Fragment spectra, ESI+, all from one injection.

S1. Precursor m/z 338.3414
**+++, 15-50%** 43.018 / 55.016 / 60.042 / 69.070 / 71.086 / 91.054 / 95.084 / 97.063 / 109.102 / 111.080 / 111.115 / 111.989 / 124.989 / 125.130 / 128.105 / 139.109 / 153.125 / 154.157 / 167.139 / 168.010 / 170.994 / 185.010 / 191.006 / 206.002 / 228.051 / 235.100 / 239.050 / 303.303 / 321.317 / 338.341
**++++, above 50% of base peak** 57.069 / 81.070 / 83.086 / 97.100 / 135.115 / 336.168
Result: Neutral losses: H2O + NH3 to 303.303. Fragments with one fitting formula: 91.054 C7H7+, 83.086 C6H11+, 81.070 C6H9+, 71.086 C5H11+, 69.070 C5H9+, 57.069 C4H9+, 43.018 C2H3O+. Commonly read as 91.054 (benzyl or tropylium), though other structures fit. No formula scored well. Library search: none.

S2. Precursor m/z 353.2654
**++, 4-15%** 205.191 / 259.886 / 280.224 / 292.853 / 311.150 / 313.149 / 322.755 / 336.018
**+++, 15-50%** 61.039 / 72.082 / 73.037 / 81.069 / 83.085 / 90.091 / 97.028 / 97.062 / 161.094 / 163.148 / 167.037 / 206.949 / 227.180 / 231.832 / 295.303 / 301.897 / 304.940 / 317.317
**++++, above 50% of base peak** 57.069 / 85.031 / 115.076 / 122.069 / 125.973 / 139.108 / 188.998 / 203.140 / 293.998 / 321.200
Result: Fragments with one fitting formula: 115.076 C6H11O2+, 90.091 C4H12NO+, 83.085 C6H11+, 81.069 C6H9+, 57.069 C4H9+. No formula scored well. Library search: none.

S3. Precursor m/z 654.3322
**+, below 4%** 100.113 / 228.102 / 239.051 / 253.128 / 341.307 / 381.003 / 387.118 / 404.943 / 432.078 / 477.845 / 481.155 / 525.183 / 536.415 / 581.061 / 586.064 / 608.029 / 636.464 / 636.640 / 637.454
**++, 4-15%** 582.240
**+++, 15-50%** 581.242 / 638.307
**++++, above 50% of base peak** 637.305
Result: Ion formula probably C33H54NO8P2+. This spectrum alone may not be enough to confirm it. Estimated probability 0.67.
Possible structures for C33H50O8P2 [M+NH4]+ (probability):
- CC(C)(C)c1ccc(OP2(=O)OCC3(CO2)COP(=O)(Oc2ccc(C(C)(C)C)cc2C(C)(C)C)OC3)c(C(C)(C)C)c1 34%
- none of these 66%
Annotated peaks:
- 581.242 = C29H43O8P2+ loss of C4H11N
- 582.240 = C28H42NO8P2+ loss of C5H12
- 637.305 = C33H51O8P2+ loss of NH3

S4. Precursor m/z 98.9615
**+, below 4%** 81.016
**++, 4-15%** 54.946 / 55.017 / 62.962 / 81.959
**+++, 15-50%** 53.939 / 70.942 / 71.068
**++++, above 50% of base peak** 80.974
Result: Reads as inorganic or metal-containing ion. Estimated probability 0.80.

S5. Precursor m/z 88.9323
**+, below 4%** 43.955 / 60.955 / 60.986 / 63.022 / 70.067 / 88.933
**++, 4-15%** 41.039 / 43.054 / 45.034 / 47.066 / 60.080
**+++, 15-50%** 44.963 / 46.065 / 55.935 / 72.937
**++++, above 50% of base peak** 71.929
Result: Likely iron adduct ion: FeHO2+. Estimated probability 0.97.

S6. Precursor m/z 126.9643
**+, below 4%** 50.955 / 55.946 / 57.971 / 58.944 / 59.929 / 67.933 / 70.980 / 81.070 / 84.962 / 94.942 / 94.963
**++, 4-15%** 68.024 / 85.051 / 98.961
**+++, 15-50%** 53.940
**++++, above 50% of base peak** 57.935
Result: Reads as inorganic or metal-containing ion. Estimated probability 0.80.

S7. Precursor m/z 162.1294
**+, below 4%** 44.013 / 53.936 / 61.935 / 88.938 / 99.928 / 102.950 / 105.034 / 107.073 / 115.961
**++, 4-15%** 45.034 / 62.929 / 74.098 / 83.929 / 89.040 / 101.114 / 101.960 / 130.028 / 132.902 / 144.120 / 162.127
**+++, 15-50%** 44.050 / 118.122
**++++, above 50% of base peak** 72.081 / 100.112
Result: Fragments with one fitting formula: 100.112 C6H14N+, 72.081 C4H10N+, 44.050 C2H6N+. No formula scored well. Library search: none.

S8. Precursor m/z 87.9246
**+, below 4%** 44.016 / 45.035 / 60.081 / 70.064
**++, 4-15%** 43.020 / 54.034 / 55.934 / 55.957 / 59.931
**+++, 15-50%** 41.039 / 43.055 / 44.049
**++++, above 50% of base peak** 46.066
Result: No formula scored well. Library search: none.

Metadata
Species: Homo sapiens
MS platform: 6545 Q-TOF LC/MS
Data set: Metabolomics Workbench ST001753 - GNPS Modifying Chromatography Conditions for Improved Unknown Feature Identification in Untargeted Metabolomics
Keywords: GNPS
Repository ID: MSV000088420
